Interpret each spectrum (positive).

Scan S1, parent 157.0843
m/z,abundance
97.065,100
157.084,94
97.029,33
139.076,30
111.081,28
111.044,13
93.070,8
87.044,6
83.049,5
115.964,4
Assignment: By mass alone: 139.076 C8H11O2+, 111.081 C7H11O+, 111.044 C6H7O2+, 97.065 C6H9O+, 97.029 C5H5O2+, 93.070 C7H9+, 87.044 C4H7O2+. RT = 0.7 min

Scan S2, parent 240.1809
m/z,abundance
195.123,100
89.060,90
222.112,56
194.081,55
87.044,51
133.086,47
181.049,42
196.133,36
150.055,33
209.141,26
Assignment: Ion formula probably C10H26NO5+. RT = 0.5 min

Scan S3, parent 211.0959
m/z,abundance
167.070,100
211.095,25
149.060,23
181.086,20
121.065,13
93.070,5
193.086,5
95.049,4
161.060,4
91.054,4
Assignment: Ion formula probably C11H15O4+. A better scan would help confirm this. (p = 0.71). RT = 0.7 min.
Peak assignments: 93.070: C7H9+; 95.049: C6H7O+; 121.065: C8H9O+; 149.060: C9H9O2+; 167.070: C9H11O3+; 181.086: C10H13O3+; 193.086: C11H13O3+; 211.095: C11H15O4+ precursor

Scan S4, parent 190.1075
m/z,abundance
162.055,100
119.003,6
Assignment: The ion is C8H16NO4+. A better scan would help confirm this. RT = 1.2 min

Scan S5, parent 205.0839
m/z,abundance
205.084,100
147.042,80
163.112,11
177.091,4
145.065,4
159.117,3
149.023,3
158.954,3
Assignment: Ion formula probably C10H14NaO3+. (p = 0.73). RT = 1.3 min.
Peak assignments: 145.065: C10H9O+; 147.042: C7H8NaO2+; 205.084: C10H14NaO3+ precursor
Structure candidates for C10H14O3 [M+Na]+, most likely first: 2,2,6-trimethyl-7,7a-dihydro-3aH-1,3-benzodioxol-4-one, CC1=CC(=O)C2OC(C)(C)OC2C1 (9%); 2,2-dimethyl-4,4a,8,8a-tetrahydro-1,3-benzodioxin-5-one, CC1(C)OCC2C(=O)C=CCC2O1 (7%); 5-[(4S)-2,2-dimethyl-1,3-dioxolan-4-yl]penta-2,4-dienal, CC1(C)OCC(C=CC=CC=O)O1 (6%); 2,2,3a-trimethyl-4,7a-dihydro-1,3-benzodioxol-5-one, CC1(C)OC2C=CC(=O)CC2(C)O1 (4%); 2,2,7a-trimethyl-3a,4-dihydro-1,3-benzodioxol-5-one, CC1(C)OC2CC(=O)C=CC2(C)O1 (3%); none of these (71%)

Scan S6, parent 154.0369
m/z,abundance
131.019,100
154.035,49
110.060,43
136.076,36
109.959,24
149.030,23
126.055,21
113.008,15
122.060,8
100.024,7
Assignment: Unassigned. RT = 0.4 min

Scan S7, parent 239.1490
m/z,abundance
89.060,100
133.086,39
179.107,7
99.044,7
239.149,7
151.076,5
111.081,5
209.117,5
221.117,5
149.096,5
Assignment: Tentatively pentaethylene glycol, OCCOCCOCCOCCOCCO (C10H22O6, [M+H]+). (p = 0.68). RT = 1.0 min.
Peak assignments: 89.060: C4H9O2+; 99.044: C5H7O2+; 111.081: C7H11O+; 133.086: C6H13O3+; 149.096: C10H13O+; 151.076: C9H11O2+; 239.149: C10H23O6+ precursor
Structure candidates for C10H22O6 [M+H]+, most likely first: pentaethylene glycol, OCCOCCOCCOCCOCCO (68%); none of these (32%)

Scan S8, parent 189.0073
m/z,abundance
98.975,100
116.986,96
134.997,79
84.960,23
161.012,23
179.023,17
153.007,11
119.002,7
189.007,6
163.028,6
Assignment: Reads as calcium adduct ion (CaC5H9O5+). (p = 0.92). RT = 0.4 min

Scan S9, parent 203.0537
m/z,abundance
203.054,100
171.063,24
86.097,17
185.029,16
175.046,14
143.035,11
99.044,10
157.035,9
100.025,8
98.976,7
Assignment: By mass alone: 99.044 C5H7O2+. RT = 0.4 min

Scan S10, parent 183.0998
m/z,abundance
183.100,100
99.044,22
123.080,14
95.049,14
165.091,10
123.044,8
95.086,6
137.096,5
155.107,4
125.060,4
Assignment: By mass alone: 155.107 C9H15O2+, 137.096 C9H13O+, 125.060 C7H9O2+, 123.080 C8H11O+, 123.044 C7H7O2+, 99.044 C5H7O2+, 95.086 C7H11+, 95.049 C6H7O+. RT = 1.0 min

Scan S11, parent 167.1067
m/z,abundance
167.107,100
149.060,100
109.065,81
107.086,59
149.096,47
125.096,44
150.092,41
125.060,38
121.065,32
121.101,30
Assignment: Likely formula C10H14O2 ([M+H]+, ion C10H15O2+). (p = 0.83). RT = 1.0 min.
Peak assignments: 107.086: C8H11+; 109.065: C7H9O+; 121.065: C8H9O+; 121.101: C9H13+; 125.060: C7H9O2+; 125.096: C8H13O+; 149.096: C10H13O+; 167.107: C10H15O2+ precursor

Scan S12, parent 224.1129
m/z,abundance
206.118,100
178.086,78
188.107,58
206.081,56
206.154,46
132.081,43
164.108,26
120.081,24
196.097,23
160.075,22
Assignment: The ion is C8H18NO6+. A better scan would help confirm this. RT = 0.5 min

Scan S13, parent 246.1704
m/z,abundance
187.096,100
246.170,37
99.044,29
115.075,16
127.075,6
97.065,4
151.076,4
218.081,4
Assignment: Likely formula C12H24NO4 ([M]+, ion C12H24NO4+). Likely class: Organonitrogen compounds. (p = 0.90). RT = 1.0 min.
Peak assignments: 97.065: C6H9O+; 99.044: C5H7O2+; 115.075: C6H11O2+; 127.075: C7H11O2+; 187.096: C9H15O4+; 246.170: C12H24NO4+ precursor

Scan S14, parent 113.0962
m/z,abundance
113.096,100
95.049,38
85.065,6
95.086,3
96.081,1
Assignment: Likely formula C7H12O ([M+H]+, ion C7H13O+). RT = 1.1 min

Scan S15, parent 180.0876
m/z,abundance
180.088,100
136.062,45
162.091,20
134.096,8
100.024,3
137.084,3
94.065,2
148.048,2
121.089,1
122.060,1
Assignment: Ion formula probably C7H10N5O+. (p = 0.61). RT = 0.4 min.
Peak assignments: 136.062: C5H6N5+; 180.088: C7H10N5O+ precursor
Structure candidates for C7H9N5O [M+H]+, most likely first: 2-(6-aminopurin-9-yl)ethanol, Nc1ncnc2c1ncn2CCO (29%); 2-(6-imino-7H-purin-1-yl)ethanol, N=c1c2[nH]cnc2ncn1CCO (11%); none of these (60%)

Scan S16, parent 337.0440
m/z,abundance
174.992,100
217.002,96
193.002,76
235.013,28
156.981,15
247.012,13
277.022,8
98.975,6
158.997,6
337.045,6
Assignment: Reads as metal adduct ion. (p = 0.84). RT = 0.4 min

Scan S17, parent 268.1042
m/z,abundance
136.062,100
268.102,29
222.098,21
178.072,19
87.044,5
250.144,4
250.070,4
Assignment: Tentatively Adenosine, Nc1ncnc2c1ncn2C1OC(CO)C(O)C1O (C10H13N5O4, [M+H]+). Likely class: Imidazopyrimidines. (p = 0.68). RT = 0.5 min.
Peak assignments: 87.044: C4H7O2+; 136.062: C5H6N5+; 178.072: C7H8N5O+; 222.098: C9H12N5O2+; 268.102: C10H14N5O4+ precursor
Structure candidates for C10H13N5O4 [M+H]+, most likely first: Adenosine, Nc1ncnc2c1ncn2C1OC(CO)C(O)C1O (68%); none of these (32%)

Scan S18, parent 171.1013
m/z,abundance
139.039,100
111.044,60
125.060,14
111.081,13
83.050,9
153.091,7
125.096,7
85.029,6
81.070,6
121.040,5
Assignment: Likely formula C9H14O3 ([M+H]+, ion C9H15O3+). RT = 0.6 min

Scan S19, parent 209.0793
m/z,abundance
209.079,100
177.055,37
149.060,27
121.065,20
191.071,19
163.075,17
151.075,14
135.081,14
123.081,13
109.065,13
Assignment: Likely formula C9H14O4 ([M+Na]+, ion C9H14NaO4+). This ion alone may not settle the call. (p = 0.77). RT = 0.7 min.
Peak assignments: 109.065: C7H9O+; 121.065: C8H9O+; 123.081: C8H11O+; 135.081: C9H11O+; 149.060: C9H9O2+; 151.075: C9H11O2+; 209.079: C9H14NaO4+ precursor

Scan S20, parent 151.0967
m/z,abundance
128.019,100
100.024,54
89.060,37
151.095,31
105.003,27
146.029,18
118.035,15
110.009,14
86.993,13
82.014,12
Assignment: The ion is C6H15O4+. Some main peaks are unassigned, so the spectrum may be mixed. RT = 0.4 min

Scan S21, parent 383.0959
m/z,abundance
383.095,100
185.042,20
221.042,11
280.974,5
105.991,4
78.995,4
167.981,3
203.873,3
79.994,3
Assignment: [M+Na]+ of C15H20O10; probably COc1cc(C(=O)OC2OC(CO)C(O)C(O)C2O)cc(O)c1OC or a near isomer. A better scan would help confirm this. (p = 0.71). RT = 0.8 min.
Peak assignments: 185.042: C6H10NaO5+; 221.042: C9H10NaO5+; 383.095: C15H20NaO10+ precursor

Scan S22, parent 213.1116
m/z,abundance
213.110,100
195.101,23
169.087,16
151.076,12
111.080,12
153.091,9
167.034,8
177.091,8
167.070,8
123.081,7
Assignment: Losses from the precursor: H2O to 195.101, 2 H2O to 177.091, C2H6O to 167.070, C2H4O2 to 153.091. By mass alone: 169.087 C9H13O3+, 153.091 C9H13O2+, 151.076 C9H11O2+, 123.081 C8H11O+, 111.080 C7H11O+. RT = 1.2 min

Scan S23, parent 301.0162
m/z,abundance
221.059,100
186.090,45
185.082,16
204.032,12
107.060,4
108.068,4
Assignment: Losses from the precursor: SO3 to 221.059. Ranked ion formulas (unconfirmed): C10H10ClN4O3S+ (score 0.17, explains 95%). RT = 0.6 min

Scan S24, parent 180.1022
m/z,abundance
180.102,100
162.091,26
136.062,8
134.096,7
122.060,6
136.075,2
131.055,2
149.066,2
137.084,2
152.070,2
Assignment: Likely formula C10H13NO2 ([M+H]+, ion C10H14NO2+). (p = 0.75). RT = 0.5 min.
Peak assignments: 122.060: C7H8NO+; 134.096: C9H12N+; 136.075: C8H10NO+; 152.070: C8H10NO2+; 162.091: C10H12NO+; 180.102: C10H14NO2+ precursor
Structure candidates for C10H13NO2 [M+H]+, most likely first: Maltoxazine, O=C1CCC2=C1N1CCCC1OC2 (6%); CC(O)=C1CC(=O)C2=C1CCCN2 (4%); none of these (90%)

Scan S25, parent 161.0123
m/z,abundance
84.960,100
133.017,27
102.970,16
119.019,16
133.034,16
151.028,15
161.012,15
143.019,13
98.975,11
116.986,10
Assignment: Reads as magnesium adduct ion (MgC4H9O3S+). (p = 0.51). RT = 0.4 min

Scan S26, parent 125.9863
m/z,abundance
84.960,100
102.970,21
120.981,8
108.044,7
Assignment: Reads as calcium adduct ion (CaC3H4NO2+). (p = 0.65). RT = 1.3 min

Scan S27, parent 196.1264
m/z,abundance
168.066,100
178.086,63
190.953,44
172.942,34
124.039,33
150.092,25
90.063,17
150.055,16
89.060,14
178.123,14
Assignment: No confident match or formula. RT = 0.6 min

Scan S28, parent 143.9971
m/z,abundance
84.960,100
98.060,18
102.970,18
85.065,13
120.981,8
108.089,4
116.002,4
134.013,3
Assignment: Reads as calcium adduct ion (CaC4H5N2Na+). (p = 0.80). RT = 1.2 min

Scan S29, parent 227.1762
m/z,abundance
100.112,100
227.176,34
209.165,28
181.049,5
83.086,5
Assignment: Tentatively 1,8-diazacyclotetradecane-2,7-dione, O=C1CCCCC(=O)NCCCCCCN1 (C12H22N2O2, [M+H]+). (p = 0.64). RT = 1.2 min.
Peak assignments: 83.086: C6H11+; 100.112: C6H14N+; 209.165: C12H21N2O+; 227.176: C12H23N2O2+ precursor
Structure candidates for C12H22N2O2 [M+H]+, most likely first: 1,8-diazacyclotetradecane-2,7-dione, O=C1CCCCC(=O)NCCCCCCN1 (64%); none of these (36%)

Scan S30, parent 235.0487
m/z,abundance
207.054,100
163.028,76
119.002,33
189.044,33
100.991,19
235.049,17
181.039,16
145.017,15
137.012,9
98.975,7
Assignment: Reads as metal adduct ion. (p = 0.90). RT = 0.4 min

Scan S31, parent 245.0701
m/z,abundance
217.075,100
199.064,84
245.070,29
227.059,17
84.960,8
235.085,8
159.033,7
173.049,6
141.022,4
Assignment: Reads as metal adduct ion. (p = 0.85). RT = 0.9 min

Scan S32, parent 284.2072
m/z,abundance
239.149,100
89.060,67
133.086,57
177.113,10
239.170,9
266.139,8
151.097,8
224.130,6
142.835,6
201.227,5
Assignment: Tentatively 3,6,9,12,15-Pentaoxaheptadecan-1-ol, CCOCCOCCOCCOCCOCCO (C12H26O6, [M+NH4]+). Likely class: Organooxygen compounds. (p = 0.53). RT = 0.8 min.
Peak assignments: 89.060: C4H9O2+; 133.086: C6H13O3+; 151.097: C6H15O4+; 239.149: C10H23O6+
Structure candidates for C12H26O6 [M+NH4]+, most likely first: 3,6,9,12,15-Pentaoxaheptadecan-1-ol, CCOCCOCCOCCOCCOCCO (53%); none of these (47%)

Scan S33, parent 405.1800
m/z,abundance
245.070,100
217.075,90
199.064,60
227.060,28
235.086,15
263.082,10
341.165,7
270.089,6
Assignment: Ranked ion formulas (unconfirmed): C15H35O8P2+ (score 0.28, explains 94%); C20H31NaO5P+ (score 0.10, explains 94%). RT = 0.9 min

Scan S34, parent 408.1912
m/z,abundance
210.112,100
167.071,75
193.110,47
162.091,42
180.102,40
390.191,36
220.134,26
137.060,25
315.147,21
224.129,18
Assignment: By mass alone: 167.071 C9H11O3+, 137.060 C8H9O2+. Ranked ion formulas (unconfirmed): C23H26N3O4+ (score 0.18, explains 88%). RT = 0.5 min

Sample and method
Species named by the depositors: Homo sapiens
MS platform: Q Exactive
Preparation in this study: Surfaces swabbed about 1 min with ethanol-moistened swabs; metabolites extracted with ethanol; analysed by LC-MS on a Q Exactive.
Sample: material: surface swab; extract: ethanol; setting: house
Project: Homechem LCMS data
